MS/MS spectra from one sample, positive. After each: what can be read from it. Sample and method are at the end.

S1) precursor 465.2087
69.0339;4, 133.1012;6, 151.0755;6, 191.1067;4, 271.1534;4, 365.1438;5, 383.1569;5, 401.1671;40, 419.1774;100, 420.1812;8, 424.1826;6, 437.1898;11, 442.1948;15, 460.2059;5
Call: Candidate ion formulas, none certain: C19H33N2O11+ 0.09. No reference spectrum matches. tR 5.8 min.

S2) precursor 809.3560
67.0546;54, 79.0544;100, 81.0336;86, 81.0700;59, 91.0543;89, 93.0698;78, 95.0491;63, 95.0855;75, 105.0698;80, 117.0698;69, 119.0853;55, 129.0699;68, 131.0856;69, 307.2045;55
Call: Fragments with one fitting formula: 105.0698 C8H9+, 91.0543 C7H7+, 79.0544 C6H7+. Commonly read as 91.0543 (benzyl or tropylium), though other structures fit. No confident formula. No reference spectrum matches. tR 5.9 min.

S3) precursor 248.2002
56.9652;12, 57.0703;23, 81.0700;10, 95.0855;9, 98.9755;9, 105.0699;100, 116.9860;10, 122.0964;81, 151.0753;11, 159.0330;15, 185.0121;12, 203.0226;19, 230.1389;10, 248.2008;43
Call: Best ion formula, uncertain: C16H26NO+. This ion alone may not settle the call. tR 5.9 min.

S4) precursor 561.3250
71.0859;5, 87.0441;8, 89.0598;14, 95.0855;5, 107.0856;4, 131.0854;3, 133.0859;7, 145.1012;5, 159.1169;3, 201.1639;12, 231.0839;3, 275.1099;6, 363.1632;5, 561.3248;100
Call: Likely formula C26H50O11 ([M+Na]+, ion C26H50NaO11+). tR 6.0 min.
Candidates for C26H50O11 [M+Na]+, with the chance of each: CCCCCCCCCC(=O)OCCOCCOCCOCCOCCOCCOCCOCC(=O)O: 0.49; something else: 0.51

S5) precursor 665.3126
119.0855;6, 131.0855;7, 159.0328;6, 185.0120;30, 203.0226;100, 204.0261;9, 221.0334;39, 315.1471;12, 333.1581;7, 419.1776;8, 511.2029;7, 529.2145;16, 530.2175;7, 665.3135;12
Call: The ion is C32H50NaO13+. This ion alone may not settle the call. Some main peaks are unassigned, so the spectrum may be mixed. tR 5.9 min.

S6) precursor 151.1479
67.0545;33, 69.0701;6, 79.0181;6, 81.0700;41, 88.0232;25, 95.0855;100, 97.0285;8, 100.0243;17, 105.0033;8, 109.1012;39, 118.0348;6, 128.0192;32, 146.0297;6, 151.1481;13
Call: Losses from the precursor: C3H6 to 109.1012, C4H8 to 95.0855. The ion is C11H19+. This scan alone may not settle the call. tR 5.9 min.

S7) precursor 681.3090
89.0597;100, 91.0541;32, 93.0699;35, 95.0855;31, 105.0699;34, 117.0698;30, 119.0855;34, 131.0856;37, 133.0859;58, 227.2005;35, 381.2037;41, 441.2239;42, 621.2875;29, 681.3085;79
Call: Losses from the precursor: C2H4O2 to 621.2875. Fragments with one fitting formula: 131.0856 C10H11+, 93.0699 C7H9+, 89.0597 C4H9O2+. Commonly read as 89.0597 (polyethylene glycol unit), though other structures fit. Candidate ion formulas, none certain: C32H50NaO14+ 0.20. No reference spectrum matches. tR 6.0 min.

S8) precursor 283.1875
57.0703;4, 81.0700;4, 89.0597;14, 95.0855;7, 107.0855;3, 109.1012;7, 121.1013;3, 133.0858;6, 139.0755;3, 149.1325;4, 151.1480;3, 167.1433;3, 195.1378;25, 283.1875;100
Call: Likely formula C14H28O4 ([M+Na]+, ion C14H28NaO4+). tR 5.9 min.

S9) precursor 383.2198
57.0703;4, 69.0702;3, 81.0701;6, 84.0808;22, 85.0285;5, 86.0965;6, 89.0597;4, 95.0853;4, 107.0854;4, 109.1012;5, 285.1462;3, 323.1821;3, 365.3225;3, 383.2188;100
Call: Fragments with one fitting formula: 86.0965 C5H12N+, 84.0808 C5H10N+, 81.0701 C6H9+. Commonly read as 86.0965 (leucine or isoleucine immonium), 84.0808 (lysine or pipecolate immonium), though other structures fit. No confident formula. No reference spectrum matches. tR 5.8 min.

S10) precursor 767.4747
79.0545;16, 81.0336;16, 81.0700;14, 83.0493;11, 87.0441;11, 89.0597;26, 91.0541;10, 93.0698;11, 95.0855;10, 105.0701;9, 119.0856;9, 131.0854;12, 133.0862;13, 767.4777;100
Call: Best ion formula, uncertain: C36H72NaO15+. This ion alone may not settle the call. tR 6.0 min.

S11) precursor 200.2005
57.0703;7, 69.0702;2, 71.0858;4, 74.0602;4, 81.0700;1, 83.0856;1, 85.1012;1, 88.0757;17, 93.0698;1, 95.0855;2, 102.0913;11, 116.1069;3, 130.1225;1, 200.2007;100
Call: [M+H]+ of C12H25NO; probably Dodecanamide, CCCCCCCCCCCC(N)=O or a near isomer. Class: Fatty Acyls. tR 5.9 min.
Candidates for C12H25NO [M+H]+, with the chance of each: Dodecanamide, CCCCCCCCCCCC(N)=O: 0.76; something else: 0.24

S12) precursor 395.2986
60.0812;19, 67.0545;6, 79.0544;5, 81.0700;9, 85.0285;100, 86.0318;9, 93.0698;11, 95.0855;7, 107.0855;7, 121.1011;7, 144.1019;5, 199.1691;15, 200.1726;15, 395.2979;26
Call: Fragments with one fitting formula: 93.0698 C7H9+, 85.0285 C4H5O2+, 60.0812 C3H10N+. Commonly read as 85.0285 (the acylcarnitine marker), though other structures fit. No confident formula. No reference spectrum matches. tR 5.9 min.

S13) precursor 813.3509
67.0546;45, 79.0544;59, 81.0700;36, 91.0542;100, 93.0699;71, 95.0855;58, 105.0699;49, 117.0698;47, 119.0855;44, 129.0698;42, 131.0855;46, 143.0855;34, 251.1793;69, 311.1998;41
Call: Fragments with one fitting formula: 93.0699 C7H9+, 91.0542 C7H7+, 79.0544 C6H7+. Commonly read as 91.0542 (benzyl or tropylium), though other structures fit. No confident formula. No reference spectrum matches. tR 5.9 min.

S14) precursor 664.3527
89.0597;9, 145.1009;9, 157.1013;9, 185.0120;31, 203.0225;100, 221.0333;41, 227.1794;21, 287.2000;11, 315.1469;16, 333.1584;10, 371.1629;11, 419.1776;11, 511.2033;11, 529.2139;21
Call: Best ion formula, uncertain: C31H54NO14+. The call may need more than this one scan. tR 5.9 min.

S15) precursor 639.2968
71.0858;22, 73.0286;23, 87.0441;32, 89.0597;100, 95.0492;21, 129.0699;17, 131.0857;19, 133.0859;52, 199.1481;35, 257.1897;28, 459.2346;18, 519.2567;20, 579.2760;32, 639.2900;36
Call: Losses from the precursor: C2H4O2 to 579.2760, C6H12O6 to 459.2346. Fragments with one fitting formula: 89.0597 C4H9O2+, 87.0441 C4H7O2+, 73.0286 C3H5O2+. Commonly read as 89.0597 (polyethylene glycol unit), though other structures fit. Candidate ion formulas, none certain: C27H47N2O15+ 0.14. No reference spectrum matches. tR 6.0 min.

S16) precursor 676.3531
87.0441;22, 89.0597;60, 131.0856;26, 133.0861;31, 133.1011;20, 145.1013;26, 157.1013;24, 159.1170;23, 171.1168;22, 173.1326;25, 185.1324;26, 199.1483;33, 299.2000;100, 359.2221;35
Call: Fragments with one fitting formula: 145.1013 C11H13+, 131.0856 C10H11+, 89.0597 C4H9O2+. Commonly read as 89.0597 (polyethylene glycol unit), though other structures fit. Candidate ion formulas, none certain: C32H54NO14+ 0.61. If right, neutral C32H50O14, [M+NH4]+. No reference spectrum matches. tR 6.0 min.

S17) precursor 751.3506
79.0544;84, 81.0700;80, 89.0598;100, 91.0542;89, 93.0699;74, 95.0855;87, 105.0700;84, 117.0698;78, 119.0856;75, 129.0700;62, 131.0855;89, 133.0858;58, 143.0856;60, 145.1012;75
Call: Fragments with one fitting formula: 131.0855 C10H11+, 91.0542 C7H7+, 89.0598 C4H9O2+. Commonly read as 91.0542 (benzyl or tropylium), 89.0598 (polyethylene glycol unit), though other structures fit. Candidate ion formulas, none certain: C38H55O15+ 0.23. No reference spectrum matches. tR 6.0 min.

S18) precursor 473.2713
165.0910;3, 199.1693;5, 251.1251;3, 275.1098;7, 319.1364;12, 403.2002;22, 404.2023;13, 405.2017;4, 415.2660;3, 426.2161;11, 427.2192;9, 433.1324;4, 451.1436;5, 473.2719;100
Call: Best ion formula, uncertain: C22H42NaO9+. This scan alone may not settle the call. tR 6.0 min.

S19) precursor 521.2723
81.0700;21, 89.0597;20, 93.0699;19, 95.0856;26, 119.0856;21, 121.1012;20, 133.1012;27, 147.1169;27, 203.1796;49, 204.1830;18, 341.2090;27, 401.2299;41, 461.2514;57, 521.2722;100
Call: Losses from the precursor: C2H4O2 to 461.2514, C6H12O6 to 341.2090. Best ion formula, uncertain: C26H42NaO9+. tR 6.0 min.

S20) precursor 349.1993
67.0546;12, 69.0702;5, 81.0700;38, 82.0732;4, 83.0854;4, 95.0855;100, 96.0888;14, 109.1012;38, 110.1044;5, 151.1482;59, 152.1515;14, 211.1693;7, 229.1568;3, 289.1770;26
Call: Fragments with one fitting formula: 151.1482 C11H19+, 95.0855 C7H11+, 81.0700 C6H9+. Candidate ion formulas, none certain: C20H29O5+ 0.13. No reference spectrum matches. tR 5.8 min.

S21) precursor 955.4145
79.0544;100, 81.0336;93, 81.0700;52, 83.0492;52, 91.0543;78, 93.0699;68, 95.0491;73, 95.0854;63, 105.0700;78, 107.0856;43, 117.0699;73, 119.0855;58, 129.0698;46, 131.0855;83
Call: Fragments with one fitting formula: 131.0855 C10H11+, 105.0700 C8H9+, 79.0544 C6H7+. No confident formula. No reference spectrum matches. tR 6.0 min.

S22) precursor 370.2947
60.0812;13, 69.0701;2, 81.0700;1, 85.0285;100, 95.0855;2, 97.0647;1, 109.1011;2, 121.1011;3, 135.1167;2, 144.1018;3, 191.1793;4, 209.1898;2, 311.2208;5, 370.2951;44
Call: Likely formula C21H40NO4 ([M]+, ion C21H40NO4+). Class: Fatty Acyls. tR 5.9 min.

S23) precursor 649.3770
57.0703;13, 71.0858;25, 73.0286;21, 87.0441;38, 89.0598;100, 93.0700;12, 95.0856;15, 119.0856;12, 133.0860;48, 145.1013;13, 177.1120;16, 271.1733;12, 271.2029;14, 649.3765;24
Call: Tentatively CCCCCCCCCC(=O)OCCOCCOCCOCCOCCOCCOCCOCCOCCOCC(=O)O (C30H58O13, [M+Na]+). This scan alone may not settle the call. tR 6.0 min.
Candidates for C30H58O13 [M+Na]+, with the chance of each: CCCCCCCCCC(=O)OCCOCCOCCOCCOCCOCCOCCOCCOCCOCC(=O)O: 0.61; something else: 0.39

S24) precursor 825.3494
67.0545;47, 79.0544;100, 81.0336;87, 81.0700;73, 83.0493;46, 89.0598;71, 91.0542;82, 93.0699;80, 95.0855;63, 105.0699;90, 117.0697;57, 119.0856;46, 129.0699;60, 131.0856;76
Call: Fragments with one fitting formula: 105.0699 C8H9+, 81.0336 C5H5O+, 79.0544 C6H7+. No confident formula. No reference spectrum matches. tR 6.0 min.

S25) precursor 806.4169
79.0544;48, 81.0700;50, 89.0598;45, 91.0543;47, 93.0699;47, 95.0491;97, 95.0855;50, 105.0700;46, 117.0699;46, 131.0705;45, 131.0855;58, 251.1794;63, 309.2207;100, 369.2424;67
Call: Fragments with one fitting formula: 131.0855 C10H11+, 95.0855 C7H11+, 81.0700 C6H9+. No confident formula. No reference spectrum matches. tR 6.0 min.

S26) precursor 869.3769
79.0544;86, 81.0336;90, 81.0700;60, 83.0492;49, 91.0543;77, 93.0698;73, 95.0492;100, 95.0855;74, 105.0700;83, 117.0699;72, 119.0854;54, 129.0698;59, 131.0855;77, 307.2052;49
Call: Best ion formula, uncertain: C40H62NaO19+. The call may need more than this one scan. tR 5.9 min.

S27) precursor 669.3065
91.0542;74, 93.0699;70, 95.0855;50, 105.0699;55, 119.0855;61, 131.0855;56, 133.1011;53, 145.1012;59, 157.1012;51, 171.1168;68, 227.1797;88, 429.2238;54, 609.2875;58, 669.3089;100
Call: Losses from the precursor: C2H4O2 to 609.2875. Fragments with one fitting formula: 171.1168 C13H15+, 93.0699 C7H9+, 91.0542 C7H7+. Commonly read as 91.0542 (benzyl or tropylium), though other structures fit. Candidate ion formulas, none certain: C40H45O9+ 0.21; C28H49N2O16+ 0.20. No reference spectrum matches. tR 6.0 min.

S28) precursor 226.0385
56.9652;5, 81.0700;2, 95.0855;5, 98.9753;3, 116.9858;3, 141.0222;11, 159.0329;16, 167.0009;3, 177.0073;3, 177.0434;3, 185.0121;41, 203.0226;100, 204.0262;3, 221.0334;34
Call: Reads as calcium adduct ion (CaC8H12NO4+). tR 5.9 min.

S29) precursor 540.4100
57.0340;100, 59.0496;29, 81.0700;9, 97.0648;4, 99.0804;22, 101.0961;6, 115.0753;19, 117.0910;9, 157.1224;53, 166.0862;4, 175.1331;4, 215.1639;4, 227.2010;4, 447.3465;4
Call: Likely formula C27H54O9 ([M+NH4]+, ion C27H58NO9+). Class: Organooxygen compounds. tR 5.9 min.
Candidates for C27H54O9 [M+NH4]+, with the chance of each: C=CCOCC(C)OCC(C)OCC(C)OCC(C)OCC(C)OCC(C)OCC(C)OCC(C)O (in silico): 0.19; C=CCOC(C)COC(C)COC(C)COC(C)COC(C)COC(C)COC(C)COC(C)CO (in silico): 0.03; something else: 0.78

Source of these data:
Organism: Homo sapiens
Mass spectrometer: Q Exactive
Study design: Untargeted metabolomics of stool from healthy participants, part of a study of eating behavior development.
Clinical group: healthy
Extract: ethanol-water (9:1)
Method: C18 RP-UHPLC, Q Exactive, positive mode
Material: stool
Data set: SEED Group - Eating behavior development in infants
